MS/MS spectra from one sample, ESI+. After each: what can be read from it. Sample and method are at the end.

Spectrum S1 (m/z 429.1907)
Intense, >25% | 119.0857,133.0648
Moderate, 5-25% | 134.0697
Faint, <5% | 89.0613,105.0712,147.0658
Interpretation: Ion formula probably C24H29O7+. Retention 291 s.
Peaks:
- 105.0712: C8H9+
- 119.0857: C9H11+
- 133.0648: C9H9O+
- 147.0658: C6H11O4+

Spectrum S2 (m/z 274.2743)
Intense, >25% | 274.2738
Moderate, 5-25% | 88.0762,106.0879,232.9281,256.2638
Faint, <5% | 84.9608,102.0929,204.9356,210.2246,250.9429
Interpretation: Composition C16H36NO2+; not identified further. A better scan would help confirm this. Retention 292 s.
Peaks:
- 210.2246: C14H28N+
- 256.2638: C16H34NO+
- 274.2738: C16H36NO2+ precursor

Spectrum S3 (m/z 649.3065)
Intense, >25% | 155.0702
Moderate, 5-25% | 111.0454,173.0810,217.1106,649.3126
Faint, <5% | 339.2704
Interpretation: Ion formula probably C30H49O15+. Another ion of the same compound would help confirm this. Retention 295 s.
Peaks:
- 111.0454: C6H7O2+
- 155.0702: C8H11O3+
- 173.0810: C8H13O4+
- 339.2704: C24H35O+
- 649.3126: C30H49O15+ precursor

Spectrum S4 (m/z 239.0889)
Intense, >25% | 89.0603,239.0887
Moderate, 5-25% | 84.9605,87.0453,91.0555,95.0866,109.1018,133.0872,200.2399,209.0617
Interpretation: [M+Na]+ of C10H16O5; best candidate, uncertain: Lactone G (AA-DEG), O=C1CCCCC(=O)OCCOCCO1. Another ion of the same compound would help confirm this. Retention 297 s.
Peaks:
- 87.0453: C4H7O2+
- 89.0603: C4H9O2+
- 91.0555: C7H7+
- 95.0866: C7H11+
- 109.1018: C8H13+
- 133.0872: C6H13O3+
- 239.0887: C10H16NaO5+ precursor

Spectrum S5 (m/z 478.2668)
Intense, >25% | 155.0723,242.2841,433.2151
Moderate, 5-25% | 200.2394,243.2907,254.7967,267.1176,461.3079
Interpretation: Composition C22H40NO10+; not identified further. A better scan would help confirm this. Retention 299 s.
Peaks:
- 155.0723: C8H11O3+
- 200.2394: C13H30N+
- 242.2841: C16H36N+

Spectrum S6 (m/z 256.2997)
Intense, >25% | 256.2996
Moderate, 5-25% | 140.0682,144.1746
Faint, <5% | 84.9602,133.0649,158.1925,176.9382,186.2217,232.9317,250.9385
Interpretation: Composition C17H38N+; not identified further. A better scan would help confirm this. Retention 300 s.

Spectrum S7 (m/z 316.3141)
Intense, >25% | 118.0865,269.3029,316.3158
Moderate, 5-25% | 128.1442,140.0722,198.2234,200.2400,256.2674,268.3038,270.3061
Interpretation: No confident formula. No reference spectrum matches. Retention 304 s.

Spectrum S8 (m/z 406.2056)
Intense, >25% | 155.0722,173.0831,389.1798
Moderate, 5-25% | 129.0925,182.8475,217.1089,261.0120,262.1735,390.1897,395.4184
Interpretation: [M+NH4]+ of C18H28O9; a weak lead is 1,4,7,14,17-pentaoxacyclotricosane-8,13,18,23-tetrone, O=C1CCCCC(=O)OCCOC(=O)CCCCC(=O)OCCOCCO1 or something close to it. Retention 304 s.
Structure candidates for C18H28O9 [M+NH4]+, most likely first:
- 1,4,7,14,17-pentaoxacyclotricosane-8,13,18,23-tetrone, O=C1CCCCC(=O)OCCOC(=O)CCCCC(=O)OCCOCCO1 (0.37)
- none of these (0.63)
Peaks:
- 129.0925: C7H13O2+
- 155.0722: C8H11O3+
- 173.0831: C8H13O4+
- 217.1089: C10H17O5+
- 389.1798: C18H29O9+

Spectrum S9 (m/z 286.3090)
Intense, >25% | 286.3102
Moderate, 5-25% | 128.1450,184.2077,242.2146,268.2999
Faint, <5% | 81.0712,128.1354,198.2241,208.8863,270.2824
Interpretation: Losses from the precursor: H2O to 268.2999. Small ions: 128.1450 C8H18N+, 81.0712 C6H9+. No confident formula. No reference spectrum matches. Retention 305 s.

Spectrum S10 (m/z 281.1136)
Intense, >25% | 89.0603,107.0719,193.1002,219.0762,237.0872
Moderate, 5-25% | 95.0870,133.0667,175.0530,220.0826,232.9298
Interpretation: Small ions: 95.0870 C7H11+, 89.0603 C4H9O2+. Possible markers: 89.0603 (polyethylene glycol unit). No confident formula. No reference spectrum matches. Retention 305 s.

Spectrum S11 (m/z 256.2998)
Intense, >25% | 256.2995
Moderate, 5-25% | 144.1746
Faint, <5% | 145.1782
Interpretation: Composition C17H38N+; not identified further. Retention 305 s.
Peaks:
- 144.1746: C9H22N+
- 256.2995: C17H38N+ precursor

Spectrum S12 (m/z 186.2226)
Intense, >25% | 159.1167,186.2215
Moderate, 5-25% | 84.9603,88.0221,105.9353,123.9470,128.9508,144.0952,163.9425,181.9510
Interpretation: No confident formula. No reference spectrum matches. Retention 313 s.

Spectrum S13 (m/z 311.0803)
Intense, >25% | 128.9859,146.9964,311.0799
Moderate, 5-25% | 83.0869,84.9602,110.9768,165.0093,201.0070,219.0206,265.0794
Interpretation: Small ions: 83.0869 C6H11+. Tentative formulas, best first: C11H21O6P2+ 0.16; C12H15N4O4S+ 0.08. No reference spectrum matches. Retention 315 s.

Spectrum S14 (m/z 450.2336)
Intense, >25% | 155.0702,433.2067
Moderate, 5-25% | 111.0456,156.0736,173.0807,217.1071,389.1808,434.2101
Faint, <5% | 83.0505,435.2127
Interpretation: Likely 1,4,7,14,17,20-hexaoxacyclohexacosane-8,13,21,26-tetrone, O=C1CCCCC(=O)OCCOCCOC(=O)CCCCC(=O)OCCOCCO1 (C20H32O10, [M+NH4]+). Class: Carboxylic acids and derivatives. Retention 317 s.
Structure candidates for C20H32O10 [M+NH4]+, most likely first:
- 1,4,7,14,17,20-hexaoxacyclohexacosane-8,13,21,26-tetrone, O=C1CCCCC(=O)OCCOCCOC(=O)CCCCC(=O)OCCOCCO1 (0.74)
- none of these (0.26)
Peaks:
- 83.0505: C5H7O+
- 111.0456: C6H7O2+
- 155.0702: C8H11O3+
- 173.0807: C8H13O4+
- 217.1071: C10H17O5+
- 389.1808: C18H29O9+
- 433.2067: C20H33O10+

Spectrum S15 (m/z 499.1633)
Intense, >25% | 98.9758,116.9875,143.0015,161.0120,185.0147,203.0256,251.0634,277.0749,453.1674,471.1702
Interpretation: Losses from the precursor: CO to 471.1702. No confident formula. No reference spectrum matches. Retention 323 s.

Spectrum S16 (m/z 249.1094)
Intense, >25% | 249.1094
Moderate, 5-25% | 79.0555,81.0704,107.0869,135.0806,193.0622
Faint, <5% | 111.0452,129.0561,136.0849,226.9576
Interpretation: Ion formula probably C12H18NaO4+. A better scan would help confirm this. Retention 323 s.
Peaks:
- 79.0555: C6H7+
- 81.0704: C6H9+
- 107.0869: C8H11+
- 111.0452: C6H7O2+
- 129.0561: C6H9O3+
- 135.0806: C9H11O+
- 249.1094: C12H18NaO4+ precursor

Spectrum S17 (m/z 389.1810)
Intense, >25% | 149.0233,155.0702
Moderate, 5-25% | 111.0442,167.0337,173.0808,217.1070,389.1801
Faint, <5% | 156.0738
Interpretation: [M+H]+ of C18H28O9; best candidate, uncertain: 1,4,7,14,17-pentaoxacyclotricosane-8,13,18,23-tetrone, O=C1CCCCC(=O)OCCOC(=O)CCCCC(=O)OCCOCCO1. Retention 323 s.
Structure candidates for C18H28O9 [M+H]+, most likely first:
- 1,4,7,14,17-pentaoxacyclotricosane-8,13,18,23-tetrone, O=C1CCCCC(=O)OCCOC(=O)CCCCC(=O)OCCOCCO1 (0.63)
- none of these (0.37)
Peaks:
- 111.0442: C6H7O2+
- 149.0233: C8H5O3+
- 155.0702: C8H11O3+
- 167.0337: C8H7O4+
- 173.0808: C8H13O4+
- 217.1070: C10H17O5+
- 389.1801: C18H29O9+ precursor

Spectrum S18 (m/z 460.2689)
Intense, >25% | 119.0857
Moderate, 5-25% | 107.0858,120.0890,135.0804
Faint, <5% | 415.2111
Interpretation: Ion formula probably C26H38NO6+. A better scan would help confirm this. Retention 324 s.
Peaks:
- 107.0858: C8H11+
- 119.0857: C9H11+
- 135.0804: C9H11O+
- 415.2111: C24H31O6+

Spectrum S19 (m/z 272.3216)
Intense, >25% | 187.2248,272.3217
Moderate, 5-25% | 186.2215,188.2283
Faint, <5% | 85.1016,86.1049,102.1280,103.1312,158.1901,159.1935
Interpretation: No confident formula. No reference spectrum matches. Retention 325 s.

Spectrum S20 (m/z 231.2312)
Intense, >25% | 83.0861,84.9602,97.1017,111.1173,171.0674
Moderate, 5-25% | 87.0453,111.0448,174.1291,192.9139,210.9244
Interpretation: C14H31O2+; most likely C14H30O2 as [M+H]+. No structure assigned. A better scan would help confirm this. Retention 329 s.
Peaks:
- 83.0861: C6H11+
- 97.1017: C7H13+
- 111.1173: C8H15+

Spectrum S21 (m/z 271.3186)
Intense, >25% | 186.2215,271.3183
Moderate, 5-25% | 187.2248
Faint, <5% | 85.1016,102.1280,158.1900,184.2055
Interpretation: Ion formula probably C18H40N+. The selected precursor is its M+1 isotope peak. Retention 331 s.

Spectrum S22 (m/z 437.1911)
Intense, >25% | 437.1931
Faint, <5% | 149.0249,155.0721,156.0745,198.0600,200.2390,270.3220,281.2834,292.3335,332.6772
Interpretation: Ion formula probably C24H30NaO6+. A better scan would help confirm this. Retention 332 s.

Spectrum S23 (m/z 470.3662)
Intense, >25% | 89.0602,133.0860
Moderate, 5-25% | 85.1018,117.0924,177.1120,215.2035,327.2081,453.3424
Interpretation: [M+NH4]+ of C23H48O8; best candidate, uncertain: CCCCCCCCCOCCOCCOCCOCCOCCOCCOCCO. Retention 341 s.
Structure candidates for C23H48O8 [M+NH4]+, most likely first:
- CCCCCCCCCOCCOCCOCCOCCOCCOCCOCCO (0.62)
- none of these (0.38)
Peaks:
- 85.1018: C6H13+
- 89.0602: C4H9O2+
- 117.0924: C6H13O2+
- 133.0860: C6H13O3+
- 177.1120: C8H17O4+
- 215.2035: C13H27O2+
- 453.3424: C23H49O8+

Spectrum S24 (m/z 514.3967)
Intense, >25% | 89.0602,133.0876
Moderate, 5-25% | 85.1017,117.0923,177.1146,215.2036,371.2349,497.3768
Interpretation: [M+NH4]+ of C25H52O9; best candidate, uncertain: CCCCCCCCCOCCOCCOCCOCCOCCOCCOCCOCCO. Retention 341 s.
Structure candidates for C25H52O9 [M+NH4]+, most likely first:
- CCCCCCCCCOCCOCCOCCOCCOCCOCCOCCOCCO (0.64)
- none of these (0.36)
Peaks:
- 85.1017: C6H13+
- 89.0602: C4H9O2+
- 117.0923: C6H13O2+
- 133.0876: C6H13O3+
- 177.1146: C8H17O4+
- 215.2036: C13H27O2+

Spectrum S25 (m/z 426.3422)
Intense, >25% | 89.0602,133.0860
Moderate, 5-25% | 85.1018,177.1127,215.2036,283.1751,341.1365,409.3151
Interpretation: [M+NH4]+ of C21H44O7; best candidate, uncertain: CCCCCCCCCOCCOCCOCCOCCOCCOCCO. Class: Organooxygen compounds. Retention 342 s.
Structure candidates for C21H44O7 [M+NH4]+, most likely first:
- CCCCCCCCCOCCOCCOCCOCCOCCOCCO (0.65)
- none of these (0.35)
Peaks:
- 85.1018: C6H13+
- 89.0602: C4H9O2+
- 133.0860: C6H13O3+
- 177.1127: C8H17O4+
- 215.2036: C13H27O2+
- 283.1751: C12H27O7+
- 409.3151: C21H45O7+

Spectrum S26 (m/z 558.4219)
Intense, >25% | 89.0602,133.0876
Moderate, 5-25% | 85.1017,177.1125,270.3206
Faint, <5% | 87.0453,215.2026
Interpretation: [M+NH4]+ of C27H56O10; best candidate, uncertain: CCCCCCCCCOCCOCCOCCOCCOCCOCCOCCOCCOCCO. Retention 342 s.
Structure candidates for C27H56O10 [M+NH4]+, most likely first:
- CCCCCCCCCOCCOCCOCCOCCOCCOCCOCCOCCOCCO (0.68)
- none of these (0.32)
Peaks:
- 85.1017: C6H13+
- 87.0453: C4H7O2+
- 89.0602: C4H9O2+
- 133.0876: C6H13O3+
- 177.1125: C8H17O4+
- 215.2026: C13H27O2+

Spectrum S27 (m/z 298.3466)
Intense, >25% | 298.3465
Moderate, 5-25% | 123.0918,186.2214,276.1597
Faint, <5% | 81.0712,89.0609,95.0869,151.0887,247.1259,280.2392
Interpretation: Composition C20H44N+; not identified further. A better scan would help confirm this. Retention 342 s.

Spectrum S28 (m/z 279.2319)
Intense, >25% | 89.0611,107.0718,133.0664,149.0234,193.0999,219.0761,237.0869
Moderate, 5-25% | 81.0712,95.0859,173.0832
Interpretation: Ion formula probably C18H31O2+. A better scan would help confirm this. Some main peaks are unassigned, so the spectrum may be mixed. Retention 345 s.

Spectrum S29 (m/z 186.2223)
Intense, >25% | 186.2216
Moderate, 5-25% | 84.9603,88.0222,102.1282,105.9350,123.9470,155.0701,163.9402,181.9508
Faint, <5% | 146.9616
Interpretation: Composition C12H28N+; not identified further. Possibly formed in the source. Retention 347 s.

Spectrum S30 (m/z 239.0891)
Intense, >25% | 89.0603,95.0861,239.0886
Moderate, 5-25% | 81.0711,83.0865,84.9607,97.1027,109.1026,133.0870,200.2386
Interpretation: [M+Na]+ of C10H16O5; best candidate, uncertain: Lactone G (AA-DEG), O=C1CCCCC(=O)OCCOCCO1. Another ion of the same compound would help confirm this. Retention 350 s.
Peaks:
- 81.0711: C6H9+
- 83.0865: C6H11+
- 89.0603: C4H9O2+
- 95.0861: C7H11+
- 97.1027: C7H13+
- 109.1026: C8H13+
- 133.0870: C6H13O3+
- 239.0886: C10H16NaO5+ precursor

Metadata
Source: Homo sapiens
MS platform: Q Exactive
Preparation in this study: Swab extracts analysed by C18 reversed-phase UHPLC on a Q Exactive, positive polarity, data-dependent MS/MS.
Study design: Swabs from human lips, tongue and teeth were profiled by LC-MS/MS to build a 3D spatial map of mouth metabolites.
Method: C18 RP-UHPLC, Q Exactive, positive mode
Material: mouth swab
Data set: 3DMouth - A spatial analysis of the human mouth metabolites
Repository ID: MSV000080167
